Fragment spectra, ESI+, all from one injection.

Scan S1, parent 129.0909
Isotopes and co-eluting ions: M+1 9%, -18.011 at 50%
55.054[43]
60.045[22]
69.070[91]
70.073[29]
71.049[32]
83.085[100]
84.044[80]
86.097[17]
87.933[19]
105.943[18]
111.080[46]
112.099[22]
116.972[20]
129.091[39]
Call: Mass differences fit H2O to 111.080, CH2O2 to 83.085, C2H4O2 to 69.070. Low-mass fragments fit 111.080 C7H11O+, 84.044 C4H6NO+, 83.085 C6H11+, 71.049 C4H7O+, 69.070 C5H9+, 60.045 C2H6NO+, 55.054 C4H7+. Formula: undetermined. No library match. Retention 14.0 min. CE 40.

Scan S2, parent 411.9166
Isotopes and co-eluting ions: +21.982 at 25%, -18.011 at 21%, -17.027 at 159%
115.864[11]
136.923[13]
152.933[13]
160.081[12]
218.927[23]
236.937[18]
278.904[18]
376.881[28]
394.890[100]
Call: Likely inorganic or metal-containing ion. Confidence 0.80. Retention 14.1 min. CE 40.

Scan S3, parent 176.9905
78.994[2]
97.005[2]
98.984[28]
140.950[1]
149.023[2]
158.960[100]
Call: Likely inorganic or metal-containing ion. Confidence 0.80. The spectrum may be mixed. Retention 14.0 min. CE 40.

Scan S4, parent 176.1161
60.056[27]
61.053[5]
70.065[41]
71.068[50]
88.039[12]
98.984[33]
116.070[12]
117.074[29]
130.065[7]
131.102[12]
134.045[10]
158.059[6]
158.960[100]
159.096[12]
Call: Low-mass fragments fit 116.070 C5H10NO2+, 70.065 C4H8N+. Formula: undetermined. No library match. The spectrum may be mixed. Retention 14.0 min. CE 40.

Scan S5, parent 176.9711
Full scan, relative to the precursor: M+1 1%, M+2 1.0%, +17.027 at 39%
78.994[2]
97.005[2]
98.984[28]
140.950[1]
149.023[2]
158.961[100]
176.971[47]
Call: Tentatively Medronic acid, O=P(O)(O)CP(=O)(O)O (CH6O6P2, [M+H]+). Confidence 0.51. Retention 14.0 min. CE 40.
Peak assignments: 176.971 = CH7O6P2+ (precursor) | 158.961 = CH5O5P2+ (loss of H2O)
Chance of each structure for CH6O6P2 [M+H]+: Medronic acid, O=P(O)(O)CP(=O)(O)O, p=0.51 | something else, p=0.49

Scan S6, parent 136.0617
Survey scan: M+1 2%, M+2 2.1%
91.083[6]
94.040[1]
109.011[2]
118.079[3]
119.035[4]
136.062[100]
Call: The ion is C5H6N5+. Retention 14.0 min. CE 40.

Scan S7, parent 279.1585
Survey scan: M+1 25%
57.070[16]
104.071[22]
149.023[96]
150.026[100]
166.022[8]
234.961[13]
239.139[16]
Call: The ion is C16H23O4+. Much of the strong signal is not assigned to this ion. Retention 14.1 min. CE 40.

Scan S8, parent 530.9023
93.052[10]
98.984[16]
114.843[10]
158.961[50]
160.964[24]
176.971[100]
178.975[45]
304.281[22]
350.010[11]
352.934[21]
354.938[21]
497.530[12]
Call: Likely inorganic or metal-containing ion. Confidence 0.80. Retention 14.1 min. CE 40.

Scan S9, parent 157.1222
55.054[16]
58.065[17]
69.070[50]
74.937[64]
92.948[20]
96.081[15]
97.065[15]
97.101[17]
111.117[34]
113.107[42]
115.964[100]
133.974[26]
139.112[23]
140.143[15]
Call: Ion C9H17O2+, likely [M+H]+ of C9H16O2; structure open. Much of the strong signal is not assigned to this ion. The spectrum may be mixed. Retention 14.1 min. CE 40.

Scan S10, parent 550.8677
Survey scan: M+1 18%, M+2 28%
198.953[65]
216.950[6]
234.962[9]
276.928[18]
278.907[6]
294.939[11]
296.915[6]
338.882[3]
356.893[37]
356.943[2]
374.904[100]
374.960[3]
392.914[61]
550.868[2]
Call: Likely inorganic or metal-containing ion. Confidence 0.80. Retention 14.1 min. CE 40.

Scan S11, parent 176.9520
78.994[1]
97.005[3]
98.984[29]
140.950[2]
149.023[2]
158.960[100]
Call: Likely inorganic or metal-containing ion. Confidence 0.80. The spectrum may be mixed. Retention 14.0 min. CE 40.

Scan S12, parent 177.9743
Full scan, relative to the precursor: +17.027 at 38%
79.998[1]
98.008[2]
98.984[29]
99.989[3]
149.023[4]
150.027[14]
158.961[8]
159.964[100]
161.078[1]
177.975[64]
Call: The ion is CH7O6P2+. The selected precursor is its M+1 isotope peak. Retention 14.1 min. CE 40.

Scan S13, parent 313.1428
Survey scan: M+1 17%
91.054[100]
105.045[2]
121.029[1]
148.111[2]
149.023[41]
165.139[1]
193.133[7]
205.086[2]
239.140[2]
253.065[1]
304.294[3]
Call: Likely Benzyl butyl phthalate, CCCCOC(=O)c1ccccc1C(=O)OCc1ccccc1 or a close isomer (C19H20O4, [M+H]+). Confidence 0.86. Retention 13.9 min. CE 40.
Peak assignments: 149.023 = C8H5O3+ (loss of C11H16O) | 91.054 = C7H7+
Chance of each structure for C19H20O4 [M+H]+: Benzyl butyl phthalate, CCCCOC(=O)c1ccccc1C(=O)OCc1ccccc1, p=0.86 | something else, p=0.14

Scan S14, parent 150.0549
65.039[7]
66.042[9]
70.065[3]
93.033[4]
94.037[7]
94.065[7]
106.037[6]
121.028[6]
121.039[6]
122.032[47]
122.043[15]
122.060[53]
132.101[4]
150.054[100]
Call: The ion is C8H8NO2+. The spectrum may be mixed. Retention 14.0 min. CE 40.

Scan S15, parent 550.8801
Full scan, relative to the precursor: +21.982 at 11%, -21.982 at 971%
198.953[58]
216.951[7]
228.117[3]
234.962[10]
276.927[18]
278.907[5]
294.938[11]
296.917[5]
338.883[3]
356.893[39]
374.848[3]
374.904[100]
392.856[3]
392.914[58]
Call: Likely inorganic or metal-containing ion. Confidence 0.80. Retention 14.1 min. CE 40.

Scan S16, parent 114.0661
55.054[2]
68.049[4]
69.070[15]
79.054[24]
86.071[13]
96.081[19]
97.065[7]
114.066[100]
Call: The ion is C4H8N3O+. This ion alone may not settle the call. The spectrum may be mixed. Retention 14.0 min. CE 40.

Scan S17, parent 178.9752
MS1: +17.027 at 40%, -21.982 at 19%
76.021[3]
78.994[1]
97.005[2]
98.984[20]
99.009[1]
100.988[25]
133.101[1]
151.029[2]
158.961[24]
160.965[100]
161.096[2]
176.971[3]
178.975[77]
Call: Likely inorganic or metal-containing ion. Confidence 0.80. Retention 14.1 min. CE 40.

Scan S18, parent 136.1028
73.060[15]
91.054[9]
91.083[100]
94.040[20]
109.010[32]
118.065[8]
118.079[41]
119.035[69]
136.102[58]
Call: Formula: undetermined. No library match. The spectrum may be mixed. Retention 14.0 min. CE 40.

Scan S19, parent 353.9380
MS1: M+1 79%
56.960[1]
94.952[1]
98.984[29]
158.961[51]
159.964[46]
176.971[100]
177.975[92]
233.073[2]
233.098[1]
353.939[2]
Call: Likely inorganic or metal-containing ion. Confidence 0.80. Retention 14.1 min. CE 40.

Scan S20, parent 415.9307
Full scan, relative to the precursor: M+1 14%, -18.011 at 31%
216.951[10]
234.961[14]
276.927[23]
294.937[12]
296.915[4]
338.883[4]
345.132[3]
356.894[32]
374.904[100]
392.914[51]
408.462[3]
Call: Likely inorganic or metal-containing ion. Confidence 0.80. Retention 14.1 min. CE 40.

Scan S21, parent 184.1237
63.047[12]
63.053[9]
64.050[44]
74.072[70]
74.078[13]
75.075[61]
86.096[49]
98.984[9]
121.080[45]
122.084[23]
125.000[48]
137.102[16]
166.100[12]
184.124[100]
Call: Formula: undetermined. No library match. Retention 14.1 min. CE 40.

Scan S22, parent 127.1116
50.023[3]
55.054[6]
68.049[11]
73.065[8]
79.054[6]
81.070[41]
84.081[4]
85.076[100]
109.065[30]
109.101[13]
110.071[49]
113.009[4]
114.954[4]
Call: Ion C8H15O+, likely [M+H]+ of C8H14O; structure open. The spectrum may be mixed. Retention 14.0 min. CE 40.

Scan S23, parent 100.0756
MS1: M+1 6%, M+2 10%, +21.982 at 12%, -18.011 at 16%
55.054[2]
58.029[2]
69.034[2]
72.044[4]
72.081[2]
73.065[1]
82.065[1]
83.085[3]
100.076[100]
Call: Ion C5H10NO+, likely [M+H]+ of C5H9NO; structure open. Confidence 0.85. Retention 13.9 min. CE 40.
Peak assignments: 100.076 = C5H10NO+ (precursor) | 82.065 = C5H8N+ (loss of H2O) | 73.065 = C4H9O+ (loss of HCN) | 72.081 = C4H10N+ (loss of CO) | 72.044 = C3H6NO+ (loss of C2H4) | 69.034 = C4H5O+ (loss of CH5N) | 58.029 = C2H4NO+ (loss of C3H6) | 55.054 = C4H7+ (loss of CH3NO)
Chance of each structure for C5H9NO [M+H]+: Butyl isocyanate, CCCCN=C=O, p=0.08 | 4-ethylazetidin-2-one, CCC1CC(=O)N1, p=0.07 | something else, p=0.85

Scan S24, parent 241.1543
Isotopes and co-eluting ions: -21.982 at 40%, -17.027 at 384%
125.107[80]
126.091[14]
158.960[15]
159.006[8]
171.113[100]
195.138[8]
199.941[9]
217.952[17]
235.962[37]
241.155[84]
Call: Best ion formula, uncertain: C12H21N2O3+. Confidence 0.64. Retention 14.0 min. CE 40.
Peak assignments: 241.155 = C12H21N2O3+ (precursor) | 171.113 = C8H15N2O2+ (loss of C4H6O) | 126.091 = C7H12NO+ (loss of C5H9NO2) | 125.107 = C7H13N2+ (loss of C5H8O3)

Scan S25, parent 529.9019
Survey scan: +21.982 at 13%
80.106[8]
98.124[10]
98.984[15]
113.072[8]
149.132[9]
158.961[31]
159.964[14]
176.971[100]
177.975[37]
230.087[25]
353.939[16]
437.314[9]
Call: Likely inorganic or metal-containing ion. Confidence 0.80. Retention 14.1 min. CE 40.

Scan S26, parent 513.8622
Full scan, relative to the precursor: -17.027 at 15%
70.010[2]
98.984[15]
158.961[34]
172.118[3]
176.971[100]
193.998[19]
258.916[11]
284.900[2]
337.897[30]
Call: Likely inorganic or metal-containing ion. Confidence 0.80. Retention 13.9 min. CE 40.

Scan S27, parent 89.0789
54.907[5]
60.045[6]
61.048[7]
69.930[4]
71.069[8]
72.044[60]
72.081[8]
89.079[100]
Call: Formula: undetermined. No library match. The spectrum may be mixed. Retention 14.0 min. CE 40.

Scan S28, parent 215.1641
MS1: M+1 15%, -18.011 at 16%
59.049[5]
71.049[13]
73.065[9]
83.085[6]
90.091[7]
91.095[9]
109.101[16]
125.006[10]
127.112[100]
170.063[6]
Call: Ion C12H23O3+, likely [M+H]+ of C12H22O3; structure open. Confidence 0.75. Retention 13.9 min. CE 40.
Peak assignments: 127.112 = C8H15O+ (loss of C4H8O2) | 109.101 = C8H13+ (loss of C4H10O3) | 83.085 = C6H11+ (loss of C6H12O3) | 73.065 = C4H9O+ (loss of C8H14O2) | 71.049 = C4H7O+ (loss of C8H16O2) | 59.049 = C3H7O+ (loss of C9H16O2)

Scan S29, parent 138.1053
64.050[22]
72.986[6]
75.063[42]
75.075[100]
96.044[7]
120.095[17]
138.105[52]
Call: Mass differences fit H2O to 120.095. Formula: undetermined. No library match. Retention 13.9 min. CE 40.

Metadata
Acquired on: Thermo Q Exactive HF-X Orbitrap
Sample: method: data-dependent MS/MS, positive mode; run type: pooled QC; chromatography: HILIC; SeQuant ZIC- pHILIC (150 x 2.1mm,5um); material: Brain
Study: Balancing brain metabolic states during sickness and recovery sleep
